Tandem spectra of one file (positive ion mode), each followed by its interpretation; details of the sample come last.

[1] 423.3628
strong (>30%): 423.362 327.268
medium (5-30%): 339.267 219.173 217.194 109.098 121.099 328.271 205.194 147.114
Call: C30H47O+; most likely C30H46O as [M+H]+. No structure assigned. Confidence 0.84. Retention 360 s.
Peaks:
- 121.099: C9H13+
- 205.194: C15H25+
- 217.194: C16H25+
- 219.173: C15H23O+
- 327.268: C23H35O+ (loss of C7H12)
- 339.267: C24H35O+ (loss of C6H12)
- 423.362: C30H47O+ (precursor)

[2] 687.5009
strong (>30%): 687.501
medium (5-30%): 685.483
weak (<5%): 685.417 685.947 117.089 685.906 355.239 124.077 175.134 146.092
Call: Ion formula probably C36H72NaO10+. This ion alone may not settle the call. Retention 343 s.

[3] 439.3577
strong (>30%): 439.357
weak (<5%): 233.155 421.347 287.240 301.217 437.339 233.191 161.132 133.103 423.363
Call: Ion formula probably C30H47O2+. Confidence 0.83. Retention 353 s.
Peaks:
- 161.132: C12H17+
- 233.155: C15H21O2+
- 233.191: C16H25O+
- 301.217: C20H29O2+
- 421.347: C30H45O+ (loss of H2O)
- 439.357: C30H47O2+ (precursor)

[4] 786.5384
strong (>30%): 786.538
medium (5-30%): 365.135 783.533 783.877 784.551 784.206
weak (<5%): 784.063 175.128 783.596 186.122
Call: Ion formula probably C46H77NO7P+. This ion alone may not settle the call. Retention 372 s.

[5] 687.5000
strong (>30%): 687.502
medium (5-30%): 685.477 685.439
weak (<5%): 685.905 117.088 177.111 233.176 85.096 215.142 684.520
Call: Ion formula probably C36H72NaO10+. This ion alone may not settle the call. Retention 342 s.

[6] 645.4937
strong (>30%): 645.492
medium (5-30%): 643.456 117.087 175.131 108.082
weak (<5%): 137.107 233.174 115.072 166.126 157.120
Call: Ion formula probably C34H70NaO9+. This ion alone may not settle the call. Retention 363 s.

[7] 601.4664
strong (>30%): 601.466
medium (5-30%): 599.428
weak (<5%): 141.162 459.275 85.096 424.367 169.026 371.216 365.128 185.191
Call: Ion formula probably C32H66NaO8+. This ion alone may not settle the call. Retention 364 s.

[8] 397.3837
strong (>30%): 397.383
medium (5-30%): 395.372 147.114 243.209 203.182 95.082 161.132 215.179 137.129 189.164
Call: Ion formula probably C29H49+. Retention 358 s.

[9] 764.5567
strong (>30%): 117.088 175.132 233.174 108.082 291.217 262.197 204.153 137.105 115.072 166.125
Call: Ion formula probably C42H79NNaO9+. This ion alone may not settle the call. Some main peaks are unassigned, so the spectrum may be mixed. Retention 371 s.

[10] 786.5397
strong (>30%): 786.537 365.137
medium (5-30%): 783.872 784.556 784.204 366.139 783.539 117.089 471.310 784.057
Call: Ion formula probably C46H77NO7P+. This ion alone may not settle the call. Retention 371 s.

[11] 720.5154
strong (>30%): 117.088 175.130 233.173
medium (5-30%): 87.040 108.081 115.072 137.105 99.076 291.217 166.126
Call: Low-mass fragments fit 108.081 C7H10N+. No confident formula. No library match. Retention 370 s.

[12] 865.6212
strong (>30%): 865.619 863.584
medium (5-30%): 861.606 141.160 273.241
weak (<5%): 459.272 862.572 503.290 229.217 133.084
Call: Ion formula probably C44H90NaO14+. This ion alone may not settle the call. Retention 359 s.

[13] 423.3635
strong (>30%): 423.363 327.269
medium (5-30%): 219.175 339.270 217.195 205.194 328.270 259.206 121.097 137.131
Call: C30H47O+; most likely C30H46O as [M+H]+. No structure assigned. Confidence 0.83. Retention 359 s.
Peaks:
- 137.131: C10H17+
- 205.194: C15H25+
- 217.195: C16H25+
- 219.175: C15H23O+
- 259.206: C18H27O+
- 327.269: C23H35O+ (loss of C7H12)
- 423.363: C30H47O+ (precursor)

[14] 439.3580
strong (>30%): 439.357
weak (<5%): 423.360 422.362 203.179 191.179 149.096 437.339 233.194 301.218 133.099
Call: Ion formula probably C30H47O2+. Retention 354 s.

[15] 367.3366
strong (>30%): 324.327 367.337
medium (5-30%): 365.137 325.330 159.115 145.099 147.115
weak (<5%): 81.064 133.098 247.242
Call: Ion formula probably C27H43+. A better scan would help confirm this. Some main peaks are unassigned, so the spectrum may be mixed. Retention 343 s.

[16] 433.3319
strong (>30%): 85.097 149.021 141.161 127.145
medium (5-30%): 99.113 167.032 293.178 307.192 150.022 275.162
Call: The ion is C27H45O4+. A better scan would help confirm this. Some main peaks are unassigned, so the spectrum may be mixed. Retention 376 s.

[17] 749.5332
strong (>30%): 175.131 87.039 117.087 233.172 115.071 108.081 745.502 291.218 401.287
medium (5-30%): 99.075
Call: Low-mass fragments fit 108.081 C7H10N+. No confident formula. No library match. Retention 376 s.

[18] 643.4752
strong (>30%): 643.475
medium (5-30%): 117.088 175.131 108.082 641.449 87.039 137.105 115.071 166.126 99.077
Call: The ion is C36H67O9+. A better scan would help confirm this. Retention 345 s.

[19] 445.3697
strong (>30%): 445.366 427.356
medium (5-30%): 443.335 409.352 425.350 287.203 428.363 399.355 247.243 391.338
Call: The ion is C29H49O3+. A better scan would help confirm this. Retention 342 s.

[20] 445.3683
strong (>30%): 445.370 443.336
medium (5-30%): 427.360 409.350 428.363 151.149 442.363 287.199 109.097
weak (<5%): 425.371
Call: The ion is C29H49O3+. A better scan would help confirm this. Retention 344 s.

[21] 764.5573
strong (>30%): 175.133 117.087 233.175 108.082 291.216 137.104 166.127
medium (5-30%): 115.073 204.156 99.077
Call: Ion formula probably C42H79NNaO9+. This ion alone may not settle the call. Retention 370 s.

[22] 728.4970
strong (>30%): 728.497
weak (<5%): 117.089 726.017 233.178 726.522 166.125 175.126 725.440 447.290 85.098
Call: No confident formula. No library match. Retention 358 s.

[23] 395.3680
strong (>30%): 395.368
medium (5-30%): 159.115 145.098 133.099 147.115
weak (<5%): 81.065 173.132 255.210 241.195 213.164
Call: Ion formula probably C29H47+. Class: Steroids and steroid derivatives. Confidence 0.88. Retention 361 s.
Possible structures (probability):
- Ikshusterol, CCC(CCC(C)C1CCC2C3C(O)C=C4CC(O)CCC4(C)C3CCC12C)C(C)C as [M+H-2H2O]+ (0.19)
- Stigmast-4-ene-3,6-diol, CCC(CCC(C)C1CCC2C3CC(O)C4=CC(O)CCC4(C)C3CCC12C)C(C)C as [M+H-2H2O]+ (0.04)
- CCC(CCC(C)C1CCC2C3C=CC4=CC=CCC4(C)C3CCC12C)C(C)C as [M+H]+ (0.04)
- not listed (0.73)
Peaks:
- 147.115: C11H15+
- 159.115: C12H15+
- 173.132: C13H17+
- 213.164: C16H21+
- 241.195: C18H25+
- 255.210: C19H27+
- 395.368: C29H47+ (precursor)

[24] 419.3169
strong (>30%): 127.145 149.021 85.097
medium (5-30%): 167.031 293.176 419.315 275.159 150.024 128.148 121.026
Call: The ion is C26H43O4+. A better scan would help confirm this. Some main peaks are unassigned, so the spectrum may be mixed. Retention 367 s.

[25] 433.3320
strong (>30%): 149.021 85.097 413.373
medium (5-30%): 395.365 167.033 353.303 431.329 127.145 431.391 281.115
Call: The ion is C27H45O4+. Some main peaks are unassigned, so the spectrum may be mixed. Retention 374 s.

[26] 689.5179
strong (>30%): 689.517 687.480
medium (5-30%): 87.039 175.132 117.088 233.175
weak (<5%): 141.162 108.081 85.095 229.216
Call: Ion formula probably C36H74NaO10+. This ion alone may not settle the call. Retention 362 s.

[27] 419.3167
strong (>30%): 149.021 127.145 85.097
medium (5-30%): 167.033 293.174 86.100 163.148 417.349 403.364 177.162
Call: C26H43O4+; most likely C26H42O4 as [M+H]+. No structure assigned. Class: Benzene and substituted derivatives. A better scan would help confirm this. Confidence 0.80. Retention 365 s.
Possible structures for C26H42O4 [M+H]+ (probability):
- Diisononyl phthalate, CC(C)CCCCCCOC(=O)c1ccccc1C(=O)OCCCCCCC(C)C (0.08)
- bis(4,6-dimethylheptan-2-yl) benzene-1,2-dicarboxylate, CC(C)CC(C)CC(C)OC(=O)c1ccccc1C(=O)OC(C)CC(C)CC(C)C (0.08)
- not listed (0.84)
Peaks:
- 149.021: C8H5O3+
- 163.148: C12H19+
- 167.033: C8H7O4+
- 177.162: C13H21+
- 293.174: C17H25O4+

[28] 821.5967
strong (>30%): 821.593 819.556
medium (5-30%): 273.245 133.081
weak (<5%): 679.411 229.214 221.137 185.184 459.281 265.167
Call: The ion is C42H86NaO13+. This ion alone may not settle the call. Retention 360 s.

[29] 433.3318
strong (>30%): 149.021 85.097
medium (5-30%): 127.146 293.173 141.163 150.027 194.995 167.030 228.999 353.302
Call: C27H45O4+; most likely C27H44O4 as [M+H]+. No structure assigned. Some main peaks are unassigned, so the spectrum may be mixed. Retention 375 s.

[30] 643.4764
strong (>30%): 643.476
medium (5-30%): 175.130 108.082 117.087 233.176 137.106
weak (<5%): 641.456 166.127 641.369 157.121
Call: The ion is C36H67O9+. A better scan would help confirm this. Retention 343 s.

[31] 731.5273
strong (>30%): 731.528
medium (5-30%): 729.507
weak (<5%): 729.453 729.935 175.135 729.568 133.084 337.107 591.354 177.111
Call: Ion formula probably C38H76NaO11+. This ion alone may not settle the call. Retention 342 s.

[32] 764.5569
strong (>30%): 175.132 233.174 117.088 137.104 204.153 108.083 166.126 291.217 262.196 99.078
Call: Ion formula probably C42H79NNaO9+. This ion alone may not settle the call. Some main peaks are unassigned, so the spectrum may be mixed. Retention 372 s.

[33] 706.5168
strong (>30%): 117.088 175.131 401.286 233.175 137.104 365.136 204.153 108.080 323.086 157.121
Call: Ion formula probably C41H73NO6P+. This ion alone may not settle the call. Retention 354 s.

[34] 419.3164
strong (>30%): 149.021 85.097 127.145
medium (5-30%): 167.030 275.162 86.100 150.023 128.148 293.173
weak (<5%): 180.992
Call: The ion is C26H43O4+. A better scan would help confirm this. Some main peaks are unassigned, so the spectrum may be mixed. Retention 368 s.

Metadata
Organism: Homo sapiens
MS platform: maXis
Study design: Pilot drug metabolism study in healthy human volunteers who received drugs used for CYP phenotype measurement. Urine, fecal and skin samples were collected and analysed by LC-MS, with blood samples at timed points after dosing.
This injection: material: skin; clinical group: healthy
Title: DrugMetabolism
Keywords: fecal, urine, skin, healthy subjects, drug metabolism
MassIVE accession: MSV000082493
